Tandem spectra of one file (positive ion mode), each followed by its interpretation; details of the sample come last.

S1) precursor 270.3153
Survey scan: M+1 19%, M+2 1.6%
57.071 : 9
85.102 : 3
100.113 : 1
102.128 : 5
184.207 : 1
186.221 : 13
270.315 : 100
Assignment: Ion formula C18H40N+; adduct and structure open. Likely class: Organonitrogen compounds. tR 558 s. Collision energy 60.
Peaks: 270.315: C18H40N+ precursor | 184.207: C12H26N+ (loss of C6H14) | 102.128: C6H16N+ | 100.113: C6H14N+ | 85.102: C6H13+ | 57.071: C4H9+

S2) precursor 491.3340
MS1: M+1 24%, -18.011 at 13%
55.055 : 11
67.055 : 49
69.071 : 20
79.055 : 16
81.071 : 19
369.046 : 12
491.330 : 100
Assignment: Low-mass fragments fit 81.071 C6H9+, 79.055 C6H7+, 67.055 C5H7+. Formula: undetermined. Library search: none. tR 722 s. Collision energy 60.

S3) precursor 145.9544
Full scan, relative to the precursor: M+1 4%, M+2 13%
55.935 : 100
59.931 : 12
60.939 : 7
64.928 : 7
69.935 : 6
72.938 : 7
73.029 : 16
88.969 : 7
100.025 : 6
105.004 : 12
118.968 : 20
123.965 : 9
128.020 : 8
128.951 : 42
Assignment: Reads as inorganic or metal-containing ion. tR 15 s. Collision energy 60.

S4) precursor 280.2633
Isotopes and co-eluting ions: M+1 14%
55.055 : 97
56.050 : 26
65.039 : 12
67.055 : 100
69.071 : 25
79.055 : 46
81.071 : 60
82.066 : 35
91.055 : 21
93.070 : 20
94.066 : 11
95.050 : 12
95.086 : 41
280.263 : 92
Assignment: Low-mass fragments fit 95.086 C7H11+, 95.050 C6H7O+, 94.066 C6H8N+, 93.070 C7H9+, 82.066 C5H8N+, 81.071 C6H9+, 79.055 C6H7+, 69.071 C5H9+, 67.055 C5H7+. Formula: undetermined. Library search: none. tR 323 s. Collision energy 60.

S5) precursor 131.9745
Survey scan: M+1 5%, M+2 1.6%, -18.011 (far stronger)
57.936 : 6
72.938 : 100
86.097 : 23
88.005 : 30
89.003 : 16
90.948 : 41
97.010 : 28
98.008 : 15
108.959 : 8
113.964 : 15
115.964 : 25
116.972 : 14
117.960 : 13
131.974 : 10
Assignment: Probably not a sample metabolite as such: iron adduct ion, FeC2H6NO2+. tR 194 s. Collision energy 60.

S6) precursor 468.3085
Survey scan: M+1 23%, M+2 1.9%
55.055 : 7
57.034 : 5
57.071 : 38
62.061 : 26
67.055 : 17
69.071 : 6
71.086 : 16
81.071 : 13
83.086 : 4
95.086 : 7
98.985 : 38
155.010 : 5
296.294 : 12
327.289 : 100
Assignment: Ion formula C22H47NO7P+; adduct and structure open. Likely class: Glycerophospholipids. tR 508 s. Collision energy 60.
Peaks: 98.985: H4O4P+ | 95.086: C7H11+ | 83.086: C6H11+ | 81.071: C6H9+ | 71.086: C5H11+ | 69.071: C5H9+ | 67.055: C5H7+ | 62.061: C2H8NO+ | 57.071: C4H9+ | 57.034: C3H5O+ | 55.055: C4H7+

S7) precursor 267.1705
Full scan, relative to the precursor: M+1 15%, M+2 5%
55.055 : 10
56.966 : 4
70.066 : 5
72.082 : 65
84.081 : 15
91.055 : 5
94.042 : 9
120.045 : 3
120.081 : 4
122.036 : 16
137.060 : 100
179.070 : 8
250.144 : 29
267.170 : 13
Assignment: [M+H]+ of C14H22N2O3, probably COc1cc(CCC(=O)NCCCCN)ccc1O. Likely class: Phenols. tR 183 s. Collision energy 60.
Chance of each structure for C14H22N2O3 [M+H]+: COc1cc(CCC(=O)NCCCCN)ccc1O 0.74 | something else 0.26
Peaks: 267.170: C14H23N2O3+ precursor | 179.070: C10H11O3+ from *C(=O)CCc1ccc(O)c(OC)c1 | 137.060: C8H9O2+ from *Cc1ccc(O)c(OC)c1 | 122.036: C7H6O2+• | 91.055: C7H7+ benzyl/tropylium | 84.081: C5H10N+ | 72.082: C4H10N+ from *CCCCN | 70.066: C4H8N+ | 55.055: C4H7+

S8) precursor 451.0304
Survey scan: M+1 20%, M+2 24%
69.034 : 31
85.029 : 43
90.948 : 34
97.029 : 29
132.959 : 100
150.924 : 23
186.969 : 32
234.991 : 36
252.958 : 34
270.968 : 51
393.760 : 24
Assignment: Reads as inorganic or metal-containing ion. tR 93 s. Collision energy 60.

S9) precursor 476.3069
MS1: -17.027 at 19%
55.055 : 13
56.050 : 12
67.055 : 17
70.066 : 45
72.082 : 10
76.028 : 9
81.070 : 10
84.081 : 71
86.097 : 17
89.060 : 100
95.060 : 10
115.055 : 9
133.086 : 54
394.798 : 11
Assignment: Ion formula probably C20H46NO11+. tR 206 s. Collision energy 60.
Peaks: 133.086: C6H13O3+ | 115.055: C9H7+ | 89.060: C4H9O2+ | 81.070: C6H9+ | 67.055: C5H7+ | 55.055: C4H7+

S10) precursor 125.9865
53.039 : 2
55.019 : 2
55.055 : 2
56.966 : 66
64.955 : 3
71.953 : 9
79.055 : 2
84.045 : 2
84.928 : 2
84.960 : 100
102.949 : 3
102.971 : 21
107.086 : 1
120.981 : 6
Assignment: Probably not a sample metabolite as such: calcium adduct ion, CaC3H4NO2+. tR 271 s. Collision energy 60.

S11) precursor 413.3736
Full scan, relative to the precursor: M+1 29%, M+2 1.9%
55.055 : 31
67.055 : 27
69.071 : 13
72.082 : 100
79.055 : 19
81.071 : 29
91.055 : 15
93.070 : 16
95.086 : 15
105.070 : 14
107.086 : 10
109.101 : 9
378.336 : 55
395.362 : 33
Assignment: Likely formula C24H48N2O3 ([M+H]+, ion C24H49N2O3+). tR 316 s. Collision energy 60.
Peaks: 109.101: C8H13+ | 107.086: C8H11+ | 105.070: C8H9+ | 95.086: C7H11+ | 93.070: C7H9+ | 91.055: C7H7+ | 81.071: C6H9+ | 79.055: C6H7+ | 72.082: C4H10N+ | 69.071: C5H9+ | 67.055: C5H7+ | 55.055: C4H7+

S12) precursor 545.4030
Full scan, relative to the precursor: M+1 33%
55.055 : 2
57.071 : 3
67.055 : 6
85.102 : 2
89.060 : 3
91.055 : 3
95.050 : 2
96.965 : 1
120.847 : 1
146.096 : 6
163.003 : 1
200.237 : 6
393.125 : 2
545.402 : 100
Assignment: Ion formula C28H58NaO8+; adduct and structure open. Another ion of the same compound would help confirm this. tR 694 s. Collision energy 60.

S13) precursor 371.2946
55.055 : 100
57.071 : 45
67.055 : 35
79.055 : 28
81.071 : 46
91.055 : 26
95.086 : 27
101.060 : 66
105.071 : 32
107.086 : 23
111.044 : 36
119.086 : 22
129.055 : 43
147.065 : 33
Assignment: Ion formula C25H39O2+; adduct and structure open. Likely class: Steroids and steroid derivatives. This scan alone may not settle the call. The spectrum may be mixed. tR 579 s. Collision energy 60.
Chance of each structure for C25H42O4 [M+H-2H2O]+: Methyl Deoxycholate, COC(=O)CCC(C)C1CCC2C3CCC4CC(O)CCC4(C)C3CC(O)C12C 0.07 | COC(=O)CCC(C)C1CCC2C3CCC4CC(O)CCC4(C)C3C(O)CC12C 0.03 | something else 0.90
Peaks: 119.086: C9H11+ | 111.044: C6H7O2+ | 107.086: C8H11+ | 105.071: C8H9+ | 101.060: C5H9O2+ | 95.086: C7H11+ | 91.055: C7H7+ | 81.071: C6H9+ | 79.055: C6H7+ | 67.055: C5H7+ | 57.071: C4H9+ | 55.055: C4H7+

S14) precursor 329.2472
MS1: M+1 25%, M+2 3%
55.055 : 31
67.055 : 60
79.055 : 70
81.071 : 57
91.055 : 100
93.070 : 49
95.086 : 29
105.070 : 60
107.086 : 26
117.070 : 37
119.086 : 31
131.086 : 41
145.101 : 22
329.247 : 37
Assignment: A weak lead: FA 22:6, C22H32O2, [M+H]+. tR 632 s. Collision energy 60.
Peaks: 329.247: C22H33O2+ precursor | 145.101: C11H13+ | 131.086: C10H11+ | 119.086: C9H11+ | 117.070: C9H9+ | 107.086: C8H11+ | 105.070: C8H9+ | 95.086: C7H11+ | 93.070: C7H9+ | 91.055: C7H7+ | 81.071: C6H9+ | 79.055: C6H7+ | 67.055: C5H7+ | 55.055: C4H7+

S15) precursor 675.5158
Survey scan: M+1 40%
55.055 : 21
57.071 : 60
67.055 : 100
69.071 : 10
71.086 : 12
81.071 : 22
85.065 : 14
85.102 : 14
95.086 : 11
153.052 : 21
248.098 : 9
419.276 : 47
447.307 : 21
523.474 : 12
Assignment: Low-mass fragments fit 95.086 C7H11+, 85.102 C6H13+, 85.065 C5H9O+, 81.071 C6H9+, 71.086 C5H11+, 69.071 C5H9+. Formula: undetermined. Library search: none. tR 722 s. Collision energy 60.

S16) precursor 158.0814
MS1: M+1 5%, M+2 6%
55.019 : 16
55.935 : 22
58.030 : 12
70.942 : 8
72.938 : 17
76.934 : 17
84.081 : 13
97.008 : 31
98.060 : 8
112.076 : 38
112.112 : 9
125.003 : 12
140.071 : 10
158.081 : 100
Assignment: Ion formula C7H12NO3+; adduct and structure open. tR 180 s. Collision energy 60.

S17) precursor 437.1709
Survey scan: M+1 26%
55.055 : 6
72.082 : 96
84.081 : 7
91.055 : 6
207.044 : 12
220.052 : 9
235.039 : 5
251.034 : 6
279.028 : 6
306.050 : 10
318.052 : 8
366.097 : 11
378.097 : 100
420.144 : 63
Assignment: Likely formula C24H24N2O6 ([M+H]+, ion C24H25N2O6+). tR 211 s. Collision energy 60.

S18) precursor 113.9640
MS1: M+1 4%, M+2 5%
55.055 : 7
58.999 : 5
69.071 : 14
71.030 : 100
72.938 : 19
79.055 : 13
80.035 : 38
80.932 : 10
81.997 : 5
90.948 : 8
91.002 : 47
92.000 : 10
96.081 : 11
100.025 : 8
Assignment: Formula: undetermined. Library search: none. tR 280 s. Collision energy 60.

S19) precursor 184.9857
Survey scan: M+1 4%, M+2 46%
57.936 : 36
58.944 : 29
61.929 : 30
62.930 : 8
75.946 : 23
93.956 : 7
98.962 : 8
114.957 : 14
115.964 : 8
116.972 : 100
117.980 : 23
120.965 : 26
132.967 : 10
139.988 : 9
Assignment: Reads as inorganic or metal-containing ion. tR 773 s. Collision energy 60.

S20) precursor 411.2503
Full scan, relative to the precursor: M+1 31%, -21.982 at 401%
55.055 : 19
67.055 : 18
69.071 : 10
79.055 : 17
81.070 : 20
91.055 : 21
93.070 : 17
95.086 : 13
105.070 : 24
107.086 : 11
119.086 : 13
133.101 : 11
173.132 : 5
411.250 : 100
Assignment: Low-mass fragments fit 133.101 C10H13+, 119.086 C9H11+, 107.086 C8H11+, 105.070 C8H9+, 95.086 C7H11+, 93.070 C7H9+, 91.055 C7H7+, 81.070 C6H9+, 79.055 C6H7+, 69.071 C5H9+. Tentative formulas, best first: C24H36NaO4+ (score 0.30, explains 74%). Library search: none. tR 400 s. Collision energy 60.

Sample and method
Sample origin: Rattus norvegicus
MS platform: Thermo Q Exactive Orbitrap
Dose: 0.07875 g/kg body weight
Treatment: Rhododendron molle extract
Time: 2 weeks
Material: feces
Health: CCl4-induced liver fibrosis
Sample metadata: concentration: 0.07875g/kg (body weight)
Title: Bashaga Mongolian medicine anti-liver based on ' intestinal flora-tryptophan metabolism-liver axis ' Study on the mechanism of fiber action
